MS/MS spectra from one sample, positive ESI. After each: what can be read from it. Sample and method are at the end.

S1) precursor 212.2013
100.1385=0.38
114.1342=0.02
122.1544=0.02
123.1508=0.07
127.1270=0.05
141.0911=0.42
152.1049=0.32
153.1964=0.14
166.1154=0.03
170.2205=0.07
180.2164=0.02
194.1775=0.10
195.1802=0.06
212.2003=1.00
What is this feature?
Best ion formula, uncertain: C13H26NO+. This scan alone may not settle the call. Eluted at 1816 s.

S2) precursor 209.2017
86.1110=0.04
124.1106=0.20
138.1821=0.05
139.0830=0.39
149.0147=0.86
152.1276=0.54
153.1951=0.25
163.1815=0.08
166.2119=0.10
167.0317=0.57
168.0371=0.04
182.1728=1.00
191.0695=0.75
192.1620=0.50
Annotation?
Best ion formula, uncertain: C13H25N2+. This scan alone may not settle the call. Eluted at 1927 s.

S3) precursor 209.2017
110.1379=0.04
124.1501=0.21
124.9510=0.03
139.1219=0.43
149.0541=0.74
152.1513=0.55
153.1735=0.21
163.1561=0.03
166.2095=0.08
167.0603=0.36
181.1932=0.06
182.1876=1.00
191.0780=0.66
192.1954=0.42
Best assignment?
Reads as siloxane background ion. This scan alone may not settle the call. Confidence 0.93. Eluted at 1725 s.

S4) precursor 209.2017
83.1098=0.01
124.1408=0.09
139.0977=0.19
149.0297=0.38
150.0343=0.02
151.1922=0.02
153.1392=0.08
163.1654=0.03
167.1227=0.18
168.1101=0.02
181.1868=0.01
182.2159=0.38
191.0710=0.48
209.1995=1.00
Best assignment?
Reads as siloxane background ion. This scan alone may not settle the call. Confidence 0.88. Eluted at 1825 s.

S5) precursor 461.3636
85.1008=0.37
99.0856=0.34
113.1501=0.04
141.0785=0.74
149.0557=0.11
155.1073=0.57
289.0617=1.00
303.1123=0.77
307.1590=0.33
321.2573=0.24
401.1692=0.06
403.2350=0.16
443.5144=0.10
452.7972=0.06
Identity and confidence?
Best ion formula, uncertain: C29H49O4+. Another ion of the same compound would help confirm this. Much of the strong signal is not assigned to this ion. Eluted at 1728 s.

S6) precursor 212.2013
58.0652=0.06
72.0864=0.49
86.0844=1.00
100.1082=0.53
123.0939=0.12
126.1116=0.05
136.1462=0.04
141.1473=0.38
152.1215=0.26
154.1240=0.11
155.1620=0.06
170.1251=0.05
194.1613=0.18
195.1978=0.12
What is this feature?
Best ion formula, uncertain: C13H26NO+. Much of the strong signal is not assigned to this ion. Eluted at 1895 s.

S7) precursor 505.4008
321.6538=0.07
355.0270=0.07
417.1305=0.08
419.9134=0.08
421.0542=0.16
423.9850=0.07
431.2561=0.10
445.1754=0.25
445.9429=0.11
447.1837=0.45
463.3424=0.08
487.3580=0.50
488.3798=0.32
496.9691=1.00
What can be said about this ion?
Best ion formula, uncertain: C30H53N2O4+. This scan alone may not settle the call. Eluted at 1835 s.

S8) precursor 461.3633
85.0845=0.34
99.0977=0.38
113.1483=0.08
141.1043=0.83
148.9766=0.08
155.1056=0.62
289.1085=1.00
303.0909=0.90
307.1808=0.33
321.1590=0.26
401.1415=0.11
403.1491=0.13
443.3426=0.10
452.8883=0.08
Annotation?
Best ion formula, uncertain: C29H49O4+. Another ion of the same compound would help confirm this. Much of the strong signal is not assigned to this ion. Eluted at 1922 s.

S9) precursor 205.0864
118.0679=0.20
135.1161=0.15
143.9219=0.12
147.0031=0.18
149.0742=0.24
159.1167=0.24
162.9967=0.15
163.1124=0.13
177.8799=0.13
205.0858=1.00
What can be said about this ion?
Best ion formula, uncertain: C12H13O3+. This scan alone may not settle the call. Eluted at 1749 s.

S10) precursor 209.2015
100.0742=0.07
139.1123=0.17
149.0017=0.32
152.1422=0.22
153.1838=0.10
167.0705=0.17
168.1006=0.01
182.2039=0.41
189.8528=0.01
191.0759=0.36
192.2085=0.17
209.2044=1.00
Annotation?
The ion is C13H25N2+. This scan alone may not settle the call. Eluted at 1791 s.

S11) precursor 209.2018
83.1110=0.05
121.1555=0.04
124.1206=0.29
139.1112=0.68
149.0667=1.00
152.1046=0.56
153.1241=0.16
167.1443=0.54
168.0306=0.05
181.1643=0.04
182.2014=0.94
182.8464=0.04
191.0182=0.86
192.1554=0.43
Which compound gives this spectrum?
The ion is C13H25N2+. This scan alone may not settle the call. Eluted at 1757 s.

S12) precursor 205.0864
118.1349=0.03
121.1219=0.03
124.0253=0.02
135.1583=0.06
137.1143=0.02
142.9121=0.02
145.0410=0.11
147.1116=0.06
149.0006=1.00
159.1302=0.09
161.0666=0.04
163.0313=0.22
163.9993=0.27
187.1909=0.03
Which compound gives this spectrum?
Best ion formula, uncertain: C12H13O3+. This scan alone may not settle the call. Much of the strong signal is not assigned to this ion. Eluted at 1921 s.

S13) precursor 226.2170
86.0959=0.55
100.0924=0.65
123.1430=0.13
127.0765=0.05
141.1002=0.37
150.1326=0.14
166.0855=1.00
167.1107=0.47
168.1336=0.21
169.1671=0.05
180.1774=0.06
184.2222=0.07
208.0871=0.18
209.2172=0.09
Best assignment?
By mass alone: 86.0959 C5H12N+. Commonly read as 86.0959 (leucine or isoleucine immonium), though other structures fit. Eluted at 1848 s.

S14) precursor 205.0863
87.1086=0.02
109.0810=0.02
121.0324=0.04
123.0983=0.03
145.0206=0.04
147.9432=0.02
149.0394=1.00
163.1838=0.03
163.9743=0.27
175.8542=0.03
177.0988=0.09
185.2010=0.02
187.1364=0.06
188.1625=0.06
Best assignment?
The ion is C12H13O3+. This scan alone may not settle the call. Eluted at 1785 s.

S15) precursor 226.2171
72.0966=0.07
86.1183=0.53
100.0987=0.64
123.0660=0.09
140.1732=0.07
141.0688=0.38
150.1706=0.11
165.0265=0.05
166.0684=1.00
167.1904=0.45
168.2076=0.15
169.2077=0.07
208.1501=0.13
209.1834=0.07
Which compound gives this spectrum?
Best ion formula, uncertain: C14H28NO+. This scan alone may not settle the call. Much of the strong signal is not assigned to this ion. Eluted at 1893 s.

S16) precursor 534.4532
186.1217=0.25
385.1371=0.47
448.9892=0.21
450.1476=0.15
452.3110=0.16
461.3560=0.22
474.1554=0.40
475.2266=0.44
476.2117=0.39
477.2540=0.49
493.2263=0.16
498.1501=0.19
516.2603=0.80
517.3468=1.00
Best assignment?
Best ion formula, uncertain: C33H60NO4+. This scan alone may not settle the call. Eluted at 1740 s.

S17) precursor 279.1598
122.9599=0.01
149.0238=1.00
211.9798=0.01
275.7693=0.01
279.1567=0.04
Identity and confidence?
Ion C16H23O4+, likely [M+H]+ of C16H22O4; structure open. Confidence 0.84. Eluted at 1867 s.
Ranked candidates for C16H22O4 [M+H]+: Dibutyl phthalate, CCCCOC(=O)c1ccccc1C(=O)OCCCC, p=26%; Diisobutyl phthalate, CC(C)COC(=O)c1ccccc1C(=O)OCC(C)C, p=6%; Octyl hydrogen phthalate, CCCCCCCCOC(=O)c1ccccc1C(=O)O, p=6%; something else, p=62%

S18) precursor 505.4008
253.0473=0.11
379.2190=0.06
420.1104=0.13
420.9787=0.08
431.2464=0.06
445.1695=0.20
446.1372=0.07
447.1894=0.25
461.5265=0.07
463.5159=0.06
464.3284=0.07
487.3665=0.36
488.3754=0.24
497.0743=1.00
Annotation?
Best ion formula, uncertain: C30H53N2O4+. This scan alone may not settle the call. Eluted at 1801 s.

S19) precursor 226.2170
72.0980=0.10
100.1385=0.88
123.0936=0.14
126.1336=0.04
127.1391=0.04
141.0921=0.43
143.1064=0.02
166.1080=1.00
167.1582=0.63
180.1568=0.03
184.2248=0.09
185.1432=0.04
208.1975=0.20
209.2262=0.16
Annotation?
Best ion formula, uncertain: C14H28NO+. This scan alone may not settle the call. Eluted at 1769 s.

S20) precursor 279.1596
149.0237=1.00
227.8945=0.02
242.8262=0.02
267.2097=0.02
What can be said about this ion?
Ion C16H23O4+, likely [M+H]+ of C16H22O4; structure open. Class: Benzene and substituted derivatives. Confidence 0.83. Eluted at 1764 s.
Ranked candidates for C16H22O4 [M+H]+: Dibutyl phthalate, CCCCOC(=O)c1ccccc1C(=O)OCCCC, p=26%; Octyl hydrogen phthalate, CCCCCCCCOC(=O)c1ccccc1C(=O)O, p=6%; Diisobutyl phthalate, CC(C)COC(=O)c1ccccc1C(=O)OCC(C)C, p=6%; something else, p=62%

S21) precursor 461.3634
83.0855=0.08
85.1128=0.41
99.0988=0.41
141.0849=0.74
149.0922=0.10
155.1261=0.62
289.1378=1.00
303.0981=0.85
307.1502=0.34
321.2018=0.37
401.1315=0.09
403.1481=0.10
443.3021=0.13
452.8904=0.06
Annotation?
Best ion formula, uncertain: C29H49O4+. Another ion of the same compound would help confirm this. Much of the strong signal is not assigned to this ion. Eluted at 1888 s.

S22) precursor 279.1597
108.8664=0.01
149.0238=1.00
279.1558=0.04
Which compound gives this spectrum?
Ion C16H23O4+, likely [M+H]+ of C16H22O4; structure open. Class: Benzene and substituted derivatives. This scan alone may not settle the call. Confidence 0.77. Eluted at 1845 s.
Ranked candidates for C16H22O4 [M+H]+: Diisobutyl phthalate, CC(C)COC(=O)c1ccccc1C(=O)OCC(C)C, p=30%; Dibutyl phthalate, CCCCOC(=O)c1ccccc1C(=O)OCCCC, p=7%; Octyl hydrogen phthalate, CCCCCCCCOC(=O)c1ccccc1C(=O)O, p=6%; something else, p=57%

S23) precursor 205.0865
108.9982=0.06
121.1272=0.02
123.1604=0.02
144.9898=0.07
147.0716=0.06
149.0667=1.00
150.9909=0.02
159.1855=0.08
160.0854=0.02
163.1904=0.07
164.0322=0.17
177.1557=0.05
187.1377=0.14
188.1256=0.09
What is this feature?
Best ion formula, uncertain: C12H13O3+. This scan alone may not settle the call. Much of the strong signal is not assigned to this ion. Eluted at 1830 s.

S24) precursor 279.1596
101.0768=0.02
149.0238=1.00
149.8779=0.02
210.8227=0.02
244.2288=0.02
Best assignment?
Ion C16H23O4+, likely [M+H]+ of C16H22O4; structure open. Class: Benzene and substituted derivatives. Confidence 0.82. Eluted at 1741 s.
Ranked candidates for C16H22O4 [M+H]+: Octyl hydrogen phthalate, CCCCCCCCOC(=O)c1ccccc1C(=O)O, p=25%; Diisobutyl phthalate, CC(C)COC(=O)c1ccccc1C(=O)OCC(C)C, p=6%; Dibutyl phthalate, CCCCOC(=O)c1ccccc1C(=O)OCCCC, p=5%; something else, p=64%

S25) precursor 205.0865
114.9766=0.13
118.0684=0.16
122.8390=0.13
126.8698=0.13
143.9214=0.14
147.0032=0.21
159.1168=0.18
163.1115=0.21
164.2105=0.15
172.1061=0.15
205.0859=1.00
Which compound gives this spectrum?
Best ion formula, uncertain: C12H13O3+. This scan alone may not settle the call. Eluted at 1875 s.

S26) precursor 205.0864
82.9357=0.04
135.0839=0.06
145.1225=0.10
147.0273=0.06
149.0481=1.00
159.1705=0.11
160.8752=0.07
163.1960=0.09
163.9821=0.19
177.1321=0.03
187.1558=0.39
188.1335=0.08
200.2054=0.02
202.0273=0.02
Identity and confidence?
Best ion formula, uncertain: C12H13O3+. This scan alone may not settle the call. Much of the strong signal is not assigned to this ion. Eluted at 1853 s.

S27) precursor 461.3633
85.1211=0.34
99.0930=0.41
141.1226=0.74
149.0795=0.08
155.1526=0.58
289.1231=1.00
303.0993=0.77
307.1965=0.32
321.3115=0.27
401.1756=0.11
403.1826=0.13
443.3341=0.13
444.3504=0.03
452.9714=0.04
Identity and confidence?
Best ion formula, uncertain: C29H49O4+. Another ion of the same compound would help confirm this. Much of the strong signal is not assigned to this ion. Eluted at 1843 s.

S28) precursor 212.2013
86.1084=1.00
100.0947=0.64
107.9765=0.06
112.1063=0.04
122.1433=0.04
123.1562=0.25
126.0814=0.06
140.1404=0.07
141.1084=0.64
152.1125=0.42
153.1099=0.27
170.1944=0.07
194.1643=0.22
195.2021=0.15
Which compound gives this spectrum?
Best ion formula, uncertain: C13H26NO+. Eluted at 1849 s.

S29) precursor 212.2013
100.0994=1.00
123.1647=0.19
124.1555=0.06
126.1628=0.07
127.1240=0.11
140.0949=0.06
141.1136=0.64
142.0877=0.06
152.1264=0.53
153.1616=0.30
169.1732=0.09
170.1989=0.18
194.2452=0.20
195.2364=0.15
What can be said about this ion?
Best ion formula, uncertain: C13H26NO+. This scan alone may not settle the call. Eluted at 1872 s.

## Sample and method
Acquired on: LTQ Velos ETD
Sample: method: LC-MS/MS lipidomics, positive mode; run type: blank
Title: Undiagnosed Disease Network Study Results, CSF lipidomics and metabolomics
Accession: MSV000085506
